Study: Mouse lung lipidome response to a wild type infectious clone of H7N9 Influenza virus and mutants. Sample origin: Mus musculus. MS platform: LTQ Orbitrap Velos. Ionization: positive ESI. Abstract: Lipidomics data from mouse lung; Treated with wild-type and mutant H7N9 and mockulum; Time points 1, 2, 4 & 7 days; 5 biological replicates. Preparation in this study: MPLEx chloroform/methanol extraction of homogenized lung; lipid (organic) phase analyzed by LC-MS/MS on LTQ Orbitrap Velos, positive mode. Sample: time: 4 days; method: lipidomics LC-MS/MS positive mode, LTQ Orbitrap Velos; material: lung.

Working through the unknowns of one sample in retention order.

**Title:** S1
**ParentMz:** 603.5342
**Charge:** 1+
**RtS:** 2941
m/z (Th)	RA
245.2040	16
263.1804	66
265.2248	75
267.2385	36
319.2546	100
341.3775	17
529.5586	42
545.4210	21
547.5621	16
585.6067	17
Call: Ion formula C39H71O4+; adduct and structure open. A better scan would help confirm this.

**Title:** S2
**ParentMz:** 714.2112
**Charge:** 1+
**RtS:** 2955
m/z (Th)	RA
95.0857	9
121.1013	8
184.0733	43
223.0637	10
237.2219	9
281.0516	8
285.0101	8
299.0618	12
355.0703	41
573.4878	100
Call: Likely siloxane background ion. A better scan would help confirm this.

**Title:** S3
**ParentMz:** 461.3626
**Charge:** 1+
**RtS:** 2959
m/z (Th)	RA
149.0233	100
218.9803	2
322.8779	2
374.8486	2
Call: Best ion formula, uncertain: C29H49O4+.

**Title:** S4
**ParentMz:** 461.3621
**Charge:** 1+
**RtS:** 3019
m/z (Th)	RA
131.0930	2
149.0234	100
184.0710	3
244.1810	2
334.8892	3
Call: Best ion formula, uncertain: C29H49O4+.

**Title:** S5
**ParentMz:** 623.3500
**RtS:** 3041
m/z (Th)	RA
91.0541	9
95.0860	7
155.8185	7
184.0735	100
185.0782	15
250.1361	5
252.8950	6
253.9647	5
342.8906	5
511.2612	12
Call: Low-mass fragments fit 95.0860 C7H11+, 91.0541 C7H7+.

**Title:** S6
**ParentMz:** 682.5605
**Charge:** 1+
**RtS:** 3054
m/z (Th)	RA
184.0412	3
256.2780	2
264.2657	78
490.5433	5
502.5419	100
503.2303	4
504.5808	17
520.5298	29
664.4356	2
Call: Ion formula C40H76NO7+; adduct and structure open. A better scan would help confirm this.

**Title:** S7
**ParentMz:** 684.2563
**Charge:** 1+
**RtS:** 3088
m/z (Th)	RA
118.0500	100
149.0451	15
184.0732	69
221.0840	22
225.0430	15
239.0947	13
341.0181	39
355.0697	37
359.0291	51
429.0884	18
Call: Likely siloxane background ion.

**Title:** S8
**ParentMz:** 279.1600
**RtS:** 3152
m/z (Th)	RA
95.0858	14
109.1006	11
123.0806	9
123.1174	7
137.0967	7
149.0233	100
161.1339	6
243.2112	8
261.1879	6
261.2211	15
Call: Fragment formulas: 149.0233 C8H5O3+, 109.1006 C8H13+, 95.0858 C7H11+. Likely formula C16H22O4 ([M+H]+, ion C16H23O4+). Likely class: Benzene and substituted derivatives.
Chance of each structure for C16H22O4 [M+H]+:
- Dibutyl phthalate, CCCCOC(=O)c1ccccc1C(=O)OCCCC: 0.30
- Diisobutyl phthalate, CC(C)COC(=O)c1ccccc1C(=O)OCC(C)C: 0.07
- MEHP, CCCCC(CC)COC(=O)c1ccccc1C(=O)O: 0.05
- something else: 0.58

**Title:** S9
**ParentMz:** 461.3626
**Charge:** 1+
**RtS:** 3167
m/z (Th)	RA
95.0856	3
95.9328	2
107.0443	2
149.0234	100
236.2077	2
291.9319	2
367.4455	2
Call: Best ion formula, uncertain: C29H49O4+.
Chance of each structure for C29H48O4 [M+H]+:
- 1-O-decyl 2-O-undecyl benzene-1,2-dicarboxylate, CCCCCCCCCCCOC(=O)c1ccccc1C(=O)OCCCCCCCCCC: 0.13
- 1-O-decyl 2-O-(9-methyldecyl) benzene-1,2-dicarboxylate, CCCCCCCCCCOC(=O)c1ccccc1C(=O)OCCCCCCCCC(C)C: 0.06
- 1-O-hexadecyl 2-O-(3-methylbutyl) benzene-1,2-dicarboxylate, CCCCCCCCCCCCCCCCOC(=O)c1ccccc1C(=O)OCCC(C)C: 0.04
- CCCCCCCCCCCCCCOC(=O)c1ccccc1C(=O)OC(C)CCC(C)C: 0.04
- 2-O-(8-methylnonyl) 1-O-undecyl benzene-1,2-dicarboxylate, CCCCCCCCCCCOC(=O)c1ccccc1C(=O)OCCCCCCCC(C)C: 0.04
- something else: 0.69

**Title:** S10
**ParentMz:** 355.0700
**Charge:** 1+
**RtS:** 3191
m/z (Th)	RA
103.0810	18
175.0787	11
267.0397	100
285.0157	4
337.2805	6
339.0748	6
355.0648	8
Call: Likely siloxane background ion. A better scan would help confirm this.

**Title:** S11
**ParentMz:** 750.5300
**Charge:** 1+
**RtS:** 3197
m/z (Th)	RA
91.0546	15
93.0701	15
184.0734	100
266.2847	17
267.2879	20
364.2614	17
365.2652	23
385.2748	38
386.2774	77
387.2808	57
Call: Low-mass fragments fit 93.0701 C7H9+, 91.0546 C7H7+.

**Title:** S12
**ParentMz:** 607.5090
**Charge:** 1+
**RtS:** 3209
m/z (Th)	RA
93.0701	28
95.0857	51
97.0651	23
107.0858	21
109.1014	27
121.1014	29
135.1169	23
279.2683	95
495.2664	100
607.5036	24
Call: Main product ions: 279.2683 C19H35O+, 121.1014 C9H13+, 109.1014 C8H13+, 97.0651 C6H9O+, 95.0857 C7H11+, 93.0701 C7H9+. Best ion formula, uncertain: C41H67O3+.

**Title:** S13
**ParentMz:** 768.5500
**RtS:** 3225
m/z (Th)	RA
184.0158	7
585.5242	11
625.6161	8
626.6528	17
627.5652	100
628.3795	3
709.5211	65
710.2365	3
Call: Best ion formula, uncertain: C41H80NNaO8P+. A better scan would help confirm this.

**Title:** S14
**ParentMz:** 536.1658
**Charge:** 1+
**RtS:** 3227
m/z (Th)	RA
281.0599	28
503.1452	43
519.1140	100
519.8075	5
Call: Likely siloxane background ion. A better scan would help confirm this.

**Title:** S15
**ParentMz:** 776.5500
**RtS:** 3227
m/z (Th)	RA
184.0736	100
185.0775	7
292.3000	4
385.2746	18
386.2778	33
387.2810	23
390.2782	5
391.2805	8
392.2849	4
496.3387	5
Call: Best ion formula, uncertain: C45H77NO7P+. What was isolated is the M+2 isotope of that ion.
